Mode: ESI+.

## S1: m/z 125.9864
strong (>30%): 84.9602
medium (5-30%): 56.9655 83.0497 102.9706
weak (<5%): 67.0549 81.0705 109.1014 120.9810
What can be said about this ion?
Likely calcium adduct ion: CaC3H4NO2+. Eluted at 152 s.

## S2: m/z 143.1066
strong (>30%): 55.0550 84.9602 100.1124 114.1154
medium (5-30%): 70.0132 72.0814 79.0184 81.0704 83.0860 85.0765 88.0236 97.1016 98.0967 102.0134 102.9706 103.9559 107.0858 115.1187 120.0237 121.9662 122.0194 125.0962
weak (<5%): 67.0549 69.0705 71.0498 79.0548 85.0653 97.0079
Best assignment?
C8H15O2+; most likely C8H14O2 as [M+H]+. No structure assigned. Much of the strong signal is not assigned to this ion. Eluted at 162 s.

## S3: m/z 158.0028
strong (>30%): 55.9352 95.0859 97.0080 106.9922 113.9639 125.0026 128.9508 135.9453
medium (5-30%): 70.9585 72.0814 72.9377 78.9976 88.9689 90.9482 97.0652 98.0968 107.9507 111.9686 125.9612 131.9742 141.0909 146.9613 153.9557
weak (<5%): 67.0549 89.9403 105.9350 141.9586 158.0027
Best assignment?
Likely iron adduct ion: FeC5H10O2+. This scan alone may not settle the call. Eluted at 152 s.

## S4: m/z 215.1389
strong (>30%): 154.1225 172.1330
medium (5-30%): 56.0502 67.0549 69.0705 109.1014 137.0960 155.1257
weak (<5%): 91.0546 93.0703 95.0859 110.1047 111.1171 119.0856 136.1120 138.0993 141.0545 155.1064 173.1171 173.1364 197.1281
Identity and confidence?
[M+H]+ of C10H18N2O3, probably Dethiobiotin, CC1NC(=O)NC1CCCCCC(=O)O. Eluted at 154 s.
Chance of each structure for C10H18N2O3 [M+H]+: Dethiobiotin, CC1NC(=O)NC1CCCCCC(=O)O (78%) | other (22%)
Annotated peaks: 56.0502 = C3H6N+ | 67.0549 = C5H7+ | 69.0705 = C5H9+ | 95.0859 = C7H11+ | 109.1014 = C8H13+ | 119.0856 = C9H11+ | 137.0960 = C9H13O+ | 154.1225 = C9H16NO+ | 172.1330 = C9H18NO2+

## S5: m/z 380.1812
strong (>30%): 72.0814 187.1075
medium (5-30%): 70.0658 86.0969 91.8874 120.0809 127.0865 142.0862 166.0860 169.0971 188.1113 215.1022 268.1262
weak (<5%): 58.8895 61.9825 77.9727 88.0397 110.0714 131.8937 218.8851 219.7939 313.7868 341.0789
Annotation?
[M+H]+ of C18H25N3O6; a weak lead is Asp-Val-Phe, CC(C)C(NC(=O)C(N)CC(=O)O)C(=O)NC(Cc1ccccc1)C(=O)O or something close to it. Class: Polypeptides. Eluted at 153 s.
Chance of each structure for C18H25N3O6 [M+H]+: Asp-Val-Phe, CC(C)C(NC(=O)C(N)CC(=O)O)C(=O)NC(Cc1ccccc1)C(=O)O (67%) | other (33%)
Annotated peaks: 70.0658 = C4H8N+ | 72.0814 = C4H10N+ | 86.0969 = C5H12N+ | 110.0714 = C5H8N3+ | 120.0809 = C8H10N+ | 127.0865 = C6H11N2O+ | 142.0862 = C7H12NO2+ | 166.0860 = C9H12NO2+ | 169.0971 = C8H13N2O2+ | 187.1075 = C8H15N2O3+ | 215.1022 = C9H15N2O4+

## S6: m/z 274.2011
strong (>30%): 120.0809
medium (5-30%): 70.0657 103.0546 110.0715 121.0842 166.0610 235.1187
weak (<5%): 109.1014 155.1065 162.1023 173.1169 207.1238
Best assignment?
Tentative composition C14H28NO4+. This scan alone may not settle the call. Eluted at 164 s.
Annotated peaks: 70.0657 = C4H8N+ | 103.0546 = C8H7+ | 109.1014 = C8H13+ | 120.0809 = C8H10N+

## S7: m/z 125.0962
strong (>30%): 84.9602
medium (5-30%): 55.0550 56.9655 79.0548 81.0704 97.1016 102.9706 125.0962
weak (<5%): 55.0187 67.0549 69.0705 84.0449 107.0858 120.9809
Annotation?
C8H13O+; most likely C8H12O as [M+H]+. No structure assigned. Much of the strong signal is not assigned to this ion. Eluted at 162 s.

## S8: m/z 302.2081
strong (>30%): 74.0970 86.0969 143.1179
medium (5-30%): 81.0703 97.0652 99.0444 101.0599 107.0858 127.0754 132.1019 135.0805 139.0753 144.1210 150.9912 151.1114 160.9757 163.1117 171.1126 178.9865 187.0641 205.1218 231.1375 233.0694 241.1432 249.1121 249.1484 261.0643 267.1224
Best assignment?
C14H28N3O4+; most likely C14H27N3O4 as [M+H]+. No structure assigned. Eluted at 159 s.
Annotated peaks: 74.0970 = C4H12N+ | 81.0703 = C6H9+ | 86.0969 = C5H12N+ | 97.0652 = C6H9O+ | 99.0444 = C5H7O2+ | 101.0599 = C5H9O2+ | 107.0858 = C8H11+ | 127.0754 = C7H11O2+ | 132.1019 = C6H14NO2+ | 135.0805 = C9H11O+ | 139.0753 = C8H11O2+ | 143.1179 = C7H15N2O+ | 151.1114 = C10H15O+ | 163.1117 = C11H15O+ | 171.1126 = C8H15N2O2+ | 241.1432 = C13H21O4+

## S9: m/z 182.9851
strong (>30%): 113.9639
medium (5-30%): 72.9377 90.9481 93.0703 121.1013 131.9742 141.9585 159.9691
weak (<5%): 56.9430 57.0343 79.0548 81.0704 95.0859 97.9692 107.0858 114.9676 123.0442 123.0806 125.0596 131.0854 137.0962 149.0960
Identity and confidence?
Reads as inorganic or metal-containing ion. Eluted at 166 s.

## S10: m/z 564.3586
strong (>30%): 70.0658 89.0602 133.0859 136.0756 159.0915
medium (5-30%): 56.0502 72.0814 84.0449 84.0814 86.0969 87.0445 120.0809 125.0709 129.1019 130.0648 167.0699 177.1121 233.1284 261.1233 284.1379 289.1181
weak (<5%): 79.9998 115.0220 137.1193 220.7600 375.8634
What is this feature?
The ion is C24H54NO13+. This scan alone may not settle the call. Eluted at 164 s.
Annotated peaks: 87.0445 = C4H7O2+ | 89.0602 = C4H9O2+ | 133.0859 = C6H13O3+ | 167.0699 = C9H11O3+ | 177.1121 = C8H17O4+

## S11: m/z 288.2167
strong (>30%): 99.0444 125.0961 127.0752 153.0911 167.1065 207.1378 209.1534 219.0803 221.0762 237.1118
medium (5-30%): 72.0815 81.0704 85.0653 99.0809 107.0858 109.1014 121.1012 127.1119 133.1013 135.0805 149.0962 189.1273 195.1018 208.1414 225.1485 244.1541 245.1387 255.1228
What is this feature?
C15H30NO4+; most likely C15H26O4 as [M+NH4]+. No structure assigned. Eluted at 158 s.
Annotated peaks: 81.0704 = C6H9+ | 85.0653 = C5H9O+ | 99.0444 = C5H7O2+ | 99.0809 = C6H11O+ | 107.0858 = C8H11+ | 109.1014 = C8H13+ | 121.1012 = C9H13+ | 125.0961 = C8H13O+ | 127.0752 = C7H11O2+ | 127.1119 = C8H15O+ | 133.1013 = C10H13+ | 135.0805 = C9H11O+ | 149.0962 = C10H13O+ | 153.0911 = C9H13O2+ | 189.1273 = C13H17O+ | 207.1378 = C13H19O2+ | 209.1534 = C13H21O2+ | 225.1485 = C13H21O3+ | 244.1541 = C12H22NO4+

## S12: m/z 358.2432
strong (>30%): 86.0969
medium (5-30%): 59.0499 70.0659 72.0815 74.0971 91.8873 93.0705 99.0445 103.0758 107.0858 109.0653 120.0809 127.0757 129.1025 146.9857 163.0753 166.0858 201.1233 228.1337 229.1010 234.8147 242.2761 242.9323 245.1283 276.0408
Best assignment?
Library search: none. No confident formula. Low-mass fragments fit 129.1025 C6H13N2O+, 127.0757 C7H11O2+, 120.0809 C8H10N+, 109.0653 C7H9O+, 107.0858 C8H11+, 103.0758 C5H11O2+, 99.0445 C5H7O2+, 93.0705 C7H9+, 86.0969 C5H12N+. Eluted at 154 s.

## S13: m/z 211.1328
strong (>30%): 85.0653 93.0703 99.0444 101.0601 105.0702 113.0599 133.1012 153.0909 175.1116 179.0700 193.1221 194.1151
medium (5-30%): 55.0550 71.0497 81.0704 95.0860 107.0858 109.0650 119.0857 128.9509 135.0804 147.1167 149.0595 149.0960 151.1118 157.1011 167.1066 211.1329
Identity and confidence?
C12H19O3+; most likely C12H18O3 as [M+H]+. No structure assigned. Eluted at 159 s.
Annotated peaks: 55.0550 = C4H7+ | 71.0497 = C4H7O+ | 81.0704 = C6H9+ | 85.0653 = C5H9O+ | 93.0703 = C7H9+ | 95.0860 = C7H11+ | 99.0444 = C5H7O2+ | 101.0601 = C5H9O2+ | 105.0702 = C8H9+ | 107.0858 = C8H11+ | 109.0650 = C7H9O+ | 113.0599 = C6H9O2+ | 119.0857 = C9H11+ | 133.1012 = C10H13+ | 135.0804 = C9H11O+ | 147.1167 = C11H15+ | 149.0595 = C9H9O2+ | 149.0960 = C10H13O+ | 151.1118 = C10H15O+ | 153.0909 = C9H13O2+ | 157.1011 = C12H13+ | 167.1066 = C10H15O2+ | 175.1116 = C12H15O+ | 193.1221 = C12H17O2+ | 211.1329 = precursor

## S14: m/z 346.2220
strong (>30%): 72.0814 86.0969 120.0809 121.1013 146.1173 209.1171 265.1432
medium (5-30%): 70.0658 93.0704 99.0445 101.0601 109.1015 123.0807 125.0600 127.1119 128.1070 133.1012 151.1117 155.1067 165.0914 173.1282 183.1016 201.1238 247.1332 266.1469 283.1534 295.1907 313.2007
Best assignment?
The ion is C17H32NO6+. This scan alone may not settle the call. Eluted at 166 s.
Annotated peaks: 93.0704 = C7H9+ | 99.0445 = C5H7O2+ | 101.0601 = C5H9O2+ | 109.1015 = C8H13+ | 121.1013 = C9H13+ | 123.0807 = C8H11O+ | 125.0600 = C7H9O2+ | 127.1119 = C8H15O+ | 133.1012 = C10H13+ | 151.1117 = C10H15O+ | 155.1067 = C9H15O2+ | 165.0914 = C10H13O2+ | 183.1016 = C10H15O3+ | 247.1332 = C15H19O3+ | 265.1432 = C15H21O4+

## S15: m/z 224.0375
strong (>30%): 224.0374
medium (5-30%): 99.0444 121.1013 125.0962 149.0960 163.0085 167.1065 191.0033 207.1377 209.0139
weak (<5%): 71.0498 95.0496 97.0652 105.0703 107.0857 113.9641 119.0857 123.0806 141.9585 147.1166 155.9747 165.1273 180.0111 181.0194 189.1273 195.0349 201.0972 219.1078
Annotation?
The ion is C10H10NO3S+. This scan alone may not settle the call. Eluted at 162 s.

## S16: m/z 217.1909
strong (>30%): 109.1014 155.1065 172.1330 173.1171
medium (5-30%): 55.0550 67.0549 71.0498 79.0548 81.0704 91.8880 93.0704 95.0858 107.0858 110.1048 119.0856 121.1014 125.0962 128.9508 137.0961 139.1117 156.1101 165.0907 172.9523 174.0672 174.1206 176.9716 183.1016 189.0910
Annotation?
Tentative composition C11H25N2O2+. Another ion of the same compound would help confirm this. Much of the strong signal is not assigned to this ion. Eluted at 160 s.

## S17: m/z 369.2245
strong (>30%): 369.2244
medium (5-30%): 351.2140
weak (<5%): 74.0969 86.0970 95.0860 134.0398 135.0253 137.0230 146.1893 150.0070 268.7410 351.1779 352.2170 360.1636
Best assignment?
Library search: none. No confident formula. Precursor loses H2O to 351.2140. Low-mass fragments fit 95.0860 C7H11+, 86.0970 C5H12N+, 74.0969 C4H12N+. Eluted at 164 s.

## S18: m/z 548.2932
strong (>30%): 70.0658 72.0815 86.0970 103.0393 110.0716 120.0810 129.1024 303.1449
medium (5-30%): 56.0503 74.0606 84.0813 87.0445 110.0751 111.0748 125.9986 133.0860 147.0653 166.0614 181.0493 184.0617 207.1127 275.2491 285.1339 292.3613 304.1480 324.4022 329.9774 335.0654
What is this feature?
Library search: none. No confident formula. Low-mass fragments fit 147.0653 C6H11O4+, 133.0860 C6H13O3+, 129.1024 C6H13N2O+, 120.0810 C8H10N+, 110.0716 C5H8N3+, 103.0393 C4H7O3+, 87.0445 C4H7O2+, 86.0970 C5H12N+, 84.0813 C5H10N+, 74.0606 C3H8NO+. Eluted at 165 s.

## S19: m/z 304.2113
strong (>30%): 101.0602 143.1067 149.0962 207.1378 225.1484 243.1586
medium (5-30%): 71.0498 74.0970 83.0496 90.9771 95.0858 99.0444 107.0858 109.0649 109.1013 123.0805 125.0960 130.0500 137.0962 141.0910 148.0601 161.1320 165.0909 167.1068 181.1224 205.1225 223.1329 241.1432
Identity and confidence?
C15H30NO5+; most likely C15H26O5 as [M+NH4]+. No structure assigned. Eluted at 152 s.
Annotated peaks: 71.0498 = C4H7O+ | 83.0496 = C5H7O+ | 95.0858 = C7H11+ | 99.0444 = C5H7O2+ | 101.0602 = C5H9O2+ | 107.0858 = C8H11+ | 109.0649 = C7H9O+ | 109.1013 = C8H13+ | 123.0805 = C8H11O+ | 125.0960 = C8H13O+ | 137.0962 = C9H13O+ | 141.0910 = C8H13O2+ | 143.1067 = C8H15O2+ | 149.0962 = C10H13O+ | 161.1320 = C12H17+ | 165.0909 = C10H13O2+ | 167.1068 = C10H15O2+ | 205.1225 = C13H17O2+ | 207.1378 = C13H19O2+ | 223.1329 = C13H19O3+ | 225.1484 = C13H21O3+ | 241.1432 = C13H21O4+ | 243.1586 = C13H23O4+

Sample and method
Source: Homo sapiens
MS platform: Q Exactive
Study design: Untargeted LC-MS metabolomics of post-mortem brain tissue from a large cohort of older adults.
Sample: material: brain tissue
Dataset: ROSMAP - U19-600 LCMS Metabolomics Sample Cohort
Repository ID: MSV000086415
